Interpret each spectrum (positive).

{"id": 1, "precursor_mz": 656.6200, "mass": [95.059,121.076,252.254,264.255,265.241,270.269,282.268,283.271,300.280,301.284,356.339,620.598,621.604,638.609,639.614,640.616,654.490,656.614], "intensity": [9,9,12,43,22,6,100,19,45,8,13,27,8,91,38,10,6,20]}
Ion formula probably C40H82NO5+. Retention time: 7.0 min.

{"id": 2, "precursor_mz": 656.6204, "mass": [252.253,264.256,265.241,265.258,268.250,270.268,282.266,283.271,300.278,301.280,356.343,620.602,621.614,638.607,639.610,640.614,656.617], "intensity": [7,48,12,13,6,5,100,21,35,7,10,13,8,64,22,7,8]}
Ion formula probably C40H82NO5+. Much of the strong signal is not assigned to this ion. Retention time: 7.0 min.

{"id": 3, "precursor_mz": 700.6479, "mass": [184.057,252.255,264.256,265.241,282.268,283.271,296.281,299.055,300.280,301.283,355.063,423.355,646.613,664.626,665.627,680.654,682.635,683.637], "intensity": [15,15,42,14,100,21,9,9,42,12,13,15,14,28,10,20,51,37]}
Mass differences fit H2O to 682.635, 2 H2O to 664.626. No confident formula. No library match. Retention time: 7.1 min.

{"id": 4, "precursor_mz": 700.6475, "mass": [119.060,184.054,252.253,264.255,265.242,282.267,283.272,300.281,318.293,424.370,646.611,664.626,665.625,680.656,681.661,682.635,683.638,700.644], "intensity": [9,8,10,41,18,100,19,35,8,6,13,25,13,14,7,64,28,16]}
Mass differences fit H2O to 682.635, 2 H2O to 664.626. No confident formula. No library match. Retention time: 7.2 min.

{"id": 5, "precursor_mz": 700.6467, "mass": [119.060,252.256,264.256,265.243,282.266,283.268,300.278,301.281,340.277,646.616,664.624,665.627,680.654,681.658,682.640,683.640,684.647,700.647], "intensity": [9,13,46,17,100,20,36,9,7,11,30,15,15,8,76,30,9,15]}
Ion formula probably C42H86NO6+. A better scan would help confirm this. Much of the strong signal is not assigned to this ion. Retention time: 7.2 min.

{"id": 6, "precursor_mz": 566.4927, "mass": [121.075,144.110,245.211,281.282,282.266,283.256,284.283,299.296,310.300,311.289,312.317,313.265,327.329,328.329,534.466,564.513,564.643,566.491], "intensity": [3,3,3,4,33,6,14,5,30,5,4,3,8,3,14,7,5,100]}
Mass differences fit CH4O to 534.466. No confident formula. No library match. Retention time: 7.2 min.

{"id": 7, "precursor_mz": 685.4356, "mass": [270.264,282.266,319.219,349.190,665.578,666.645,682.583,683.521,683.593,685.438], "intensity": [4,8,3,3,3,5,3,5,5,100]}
The ion is C42H63NaO4P+. Another ion of the same compound would help confirm this. Retention time: 7.3 min.

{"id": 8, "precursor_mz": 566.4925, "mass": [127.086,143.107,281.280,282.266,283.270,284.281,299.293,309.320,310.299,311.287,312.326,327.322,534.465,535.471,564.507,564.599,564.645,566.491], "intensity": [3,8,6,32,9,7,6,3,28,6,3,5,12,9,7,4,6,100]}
Mass differences fit CH4O to 534.465. Small ions: 143.107 C8H15O2+, 127.086 C6H11N2O+. No confident formula. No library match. Retention time: 7.3 min.

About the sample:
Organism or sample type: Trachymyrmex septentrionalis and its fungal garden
Mass spectrometer: impact HD
Chamber: top
Extract: dichloromethane:methanol 2:1
Material: fungus garden
Latitude and longitude as deposited: 34.70 N, 78.62 W
Dataset: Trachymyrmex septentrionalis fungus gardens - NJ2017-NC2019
Keywords: Trachymyrmex septentrionalis, Fungus garden, Fungus-growing ants
MassIVE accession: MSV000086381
